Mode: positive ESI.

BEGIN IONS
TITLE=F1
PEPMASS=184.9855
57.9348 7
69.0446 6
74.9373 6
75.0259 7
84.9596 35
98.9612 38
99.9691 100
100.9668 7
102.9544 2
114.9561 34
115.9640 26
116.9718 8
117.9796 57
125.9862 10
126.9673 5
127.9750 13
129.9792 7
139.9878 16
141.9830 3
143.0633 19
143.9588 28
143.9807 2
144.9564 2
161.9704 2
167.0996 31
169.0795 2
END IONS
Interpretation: Reads as inorganic or metal-containing ion. Estimated probability 0.80. RT 14.3 min.

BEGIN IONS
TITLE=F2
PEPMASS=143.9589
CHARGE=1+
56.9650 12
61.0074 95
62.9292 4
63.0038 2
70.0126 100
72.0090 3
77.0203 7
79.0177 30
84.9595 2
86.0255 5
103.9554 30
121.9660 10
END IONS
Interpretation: Reads as inorganic or metal-containing ion. This scan alone may not settle the call. Estimated probability 0.78. RT 14.3 min.

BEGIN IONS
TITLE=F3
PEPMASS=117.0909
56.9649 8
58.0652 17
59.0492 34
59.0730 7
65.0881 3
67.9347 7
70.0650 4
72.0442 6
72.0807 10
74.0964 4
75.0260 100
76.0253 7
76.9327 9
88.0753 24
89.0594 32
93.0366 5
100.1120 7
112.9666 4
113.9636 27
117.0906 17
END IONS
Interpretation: Ion formula probably C6H13O2+. Some main peaks are unassigned, so the spectrum may be mixed. RT 14.4 min.

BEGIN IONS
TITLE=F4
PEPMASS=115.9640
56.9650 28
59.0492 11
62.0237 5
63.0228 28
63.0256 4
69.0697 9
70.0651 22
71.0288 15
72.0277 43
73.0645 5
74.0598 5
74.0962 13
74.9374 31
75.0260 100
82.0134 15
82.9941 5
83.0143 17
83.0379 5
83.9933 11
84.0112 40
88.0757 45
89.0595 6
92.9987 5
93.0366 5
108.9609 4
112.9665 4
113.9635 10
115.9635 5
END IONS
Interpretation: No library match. Formula: undetermined. RT 14.3 min.

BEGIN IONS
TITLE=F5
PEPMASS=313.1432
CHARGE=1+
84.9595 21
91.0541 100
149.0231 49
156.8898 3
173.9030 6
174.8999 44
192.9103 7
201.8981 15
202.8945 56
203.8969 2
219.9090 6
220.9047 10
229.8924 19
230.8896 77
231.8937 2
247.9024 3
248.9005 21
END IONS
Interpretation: [M+H]+ of C19H20O4; a weak lead is Benzyl butyl phthalate, CCCCOC(=O)c1ccccc1C(=O)OCc1ccccc1 or something close to it. Some main peaks are unassigned, so the spectrum may be mixed. RT 14.4 min.

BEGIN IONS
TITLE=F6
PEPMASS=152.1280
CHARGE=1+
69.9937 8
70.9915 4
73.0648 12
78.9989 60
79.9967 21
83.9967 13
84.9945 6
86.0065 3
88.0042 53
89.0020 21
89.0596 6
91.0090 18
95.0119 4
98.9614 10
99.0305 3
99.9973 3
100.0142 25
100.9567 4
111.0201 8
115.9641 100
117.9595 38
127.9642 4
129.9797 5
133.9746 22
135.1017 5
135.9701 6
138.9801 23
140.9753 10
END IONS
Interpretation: Ion formula C6H18NO3+; adduct and structure open. Some main peaks are unassigned, so the spectrum may be mixed. RT 14.3 min.

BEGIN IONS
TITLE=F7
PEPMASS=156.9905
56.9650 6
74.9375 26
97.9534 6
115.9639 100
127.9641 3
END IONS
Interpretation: Reads as inorganic or metal-containing ion. Estimated probability 0.80. RT 14.3 min.

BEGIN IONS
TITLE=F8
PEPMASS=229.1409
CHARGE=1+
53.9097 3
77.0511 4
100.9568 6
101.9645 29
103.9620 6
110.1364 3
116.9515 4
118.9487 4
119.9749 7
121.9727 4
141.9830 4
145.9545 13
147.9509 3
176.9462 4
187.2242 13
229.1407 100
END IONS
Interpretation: Reads as inorganic or metal-containing ion. Estimated probability 0.80. RT 14.2 min.

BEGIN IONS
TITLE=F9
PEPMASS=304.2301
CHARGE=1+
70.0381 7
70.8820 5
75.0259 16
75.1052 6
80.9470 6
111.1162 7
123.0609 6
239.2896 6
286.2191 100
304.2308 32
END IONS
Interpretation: Ion formula probably C16H34NO2S+. This scan alone may not settle the call. Estimated probability 0.89. RT 14.2 min.
Fragment ions: m/z 75.0259 C3H7S+ | m/z 111.1162 C8H15+ | m/z 286.2191 C16H32NOS+ (H2O lost) | m/z 304.2308 C16H34NO2S+ (precursor)
Ranked candidates for C16H33NO2S [M+H]+: 4-[[methyl(9-sulfanylnonyl)amino]methyl]oxan-4-ol, CN(CCCCCCCCCS)CC1(O)CCOCC1: 0.22 | none of these: 0.78

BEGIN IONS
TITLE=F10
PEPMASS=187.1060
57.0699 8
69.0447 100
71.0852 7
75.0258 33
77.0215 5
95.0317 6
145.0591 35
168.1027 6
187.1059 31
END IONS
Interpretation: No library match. Formula: undetermined. Losses from the precursor: C3H6 to 145.0591. Fragments with one fitting formula: 71.0852 C5H11+, 69.0447 C3H5N2+, 57.0699 C4H9+. RT 14.1 min.

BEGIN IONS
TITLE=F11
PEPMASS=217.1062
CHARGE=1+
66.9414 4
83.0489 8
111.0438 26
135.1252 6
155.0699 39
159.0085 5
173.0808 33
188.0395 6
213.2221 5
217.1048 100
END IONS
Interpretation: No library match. Ranked ion formulas (unconfirmed): C10H17O5+ 0.34. RT 14.1 min.

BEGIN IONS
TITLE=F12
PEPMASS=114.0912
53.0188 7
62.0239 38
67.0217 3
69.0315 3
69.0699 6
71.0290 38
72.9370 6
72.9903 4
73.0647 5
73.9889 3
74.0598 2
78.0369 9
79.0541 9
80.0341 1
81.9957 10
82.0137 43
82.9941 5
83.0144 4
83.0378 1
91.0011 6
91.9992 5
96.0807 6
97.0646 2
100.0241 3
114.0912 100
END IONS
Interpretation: Ion C6H12NO+, likely [M+H]+ of C6H11NO; structure open. Some main peaks are unassigned, so the spectrum may be mixed. RT 14.4 min.

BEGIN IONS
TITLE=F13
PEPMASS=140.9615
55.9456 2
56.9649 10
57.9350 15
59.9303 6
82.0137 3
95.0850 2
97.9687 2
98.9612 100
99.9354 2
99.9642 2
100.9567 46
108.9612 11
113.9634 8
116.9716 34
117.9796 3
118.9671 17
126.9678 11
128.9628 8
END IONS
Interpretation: Reads as inorganic or metal-containing ion. Estimated probability 0.80. RT 14.3 min.

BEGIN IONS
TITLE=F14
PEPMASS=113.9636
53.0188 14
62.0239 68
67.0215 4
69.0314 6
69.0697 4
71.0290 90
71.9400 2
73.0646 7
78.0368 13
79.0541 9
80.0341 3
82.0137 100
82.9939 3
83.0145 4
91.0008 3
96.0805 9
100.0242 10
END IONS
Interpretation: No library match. Formula: undetermined. RT 14.3 min.

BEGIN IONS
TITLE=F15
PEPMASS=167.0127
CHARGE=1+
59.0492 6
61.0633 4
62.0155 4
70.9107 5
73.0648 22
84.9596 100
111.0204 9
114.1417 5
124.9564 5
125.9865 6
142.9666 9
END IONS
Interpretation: Reads as inorganic or metal-containing ion. Estimated probability 0.80. RT 14.2 min.

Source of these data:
Listed for the study as a whole: Aspergillaceae sp., Meruliaceae sp.
Acquired on: Q Exactive Plus
Material: unwetted wood shavings
Extract: 50/50 methanol/water
Project: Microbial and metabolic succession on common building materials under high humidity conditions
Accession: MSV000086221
